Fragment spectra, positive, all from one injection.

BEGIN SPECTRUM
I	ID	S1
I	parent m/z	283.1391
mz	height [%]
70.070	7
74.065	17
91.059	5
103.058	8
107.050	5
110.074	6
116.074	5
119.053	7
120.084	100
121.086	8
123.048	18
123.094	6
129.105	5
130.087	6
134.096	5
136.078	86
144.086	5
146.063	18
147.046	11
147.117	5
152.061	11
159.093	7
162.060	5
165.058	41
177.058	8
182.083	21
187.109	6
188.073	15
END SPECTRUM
Small ions: 129.105 C6H13N2O+, 123.094 C7H11N2+. Retention time: 50 s.

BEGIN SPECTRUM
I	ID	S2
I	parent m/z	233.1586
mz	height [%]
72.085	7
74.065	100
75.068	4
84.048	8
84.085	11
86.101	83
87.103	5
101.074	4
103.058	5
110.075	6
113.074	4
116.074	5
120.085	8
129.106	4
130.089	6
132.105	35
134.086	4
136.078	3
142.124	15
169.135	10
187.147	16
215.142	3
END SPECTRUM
Unknown. Retention time: 66 s.

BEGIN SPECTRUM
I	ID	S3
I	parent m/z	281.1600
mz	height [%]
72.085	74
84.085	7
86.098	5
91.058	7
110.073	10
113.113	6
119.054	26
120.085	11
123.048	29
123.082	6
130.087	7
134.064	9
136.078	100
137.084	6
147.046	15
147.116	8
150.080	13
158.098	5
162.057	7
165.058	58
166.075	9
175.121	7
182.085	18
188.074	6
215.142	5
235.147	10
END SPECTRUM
Small ions: 123.082 C8H11O+, 86.098 C5H12N+. Retention time: 82 s.

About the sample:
Sample origin: Mus musculus
Acquired on: impact
Study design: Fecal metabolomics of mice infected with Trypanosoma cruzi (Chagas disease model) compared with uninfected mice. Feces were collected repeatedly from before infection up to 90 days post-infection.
Latitude and longitude as deposited: 32.84 N, 117.26 W
Extract: 50% methanol
Method: LC-MS C18 positive ESI, maXis Impact
Infection phase: post
Time: day 64 post-infection
Treatment: uninfected control
Material: feces
Health: healthy
Keywords: Chagas, fecal, Trypanosoma cruzi
MassIVE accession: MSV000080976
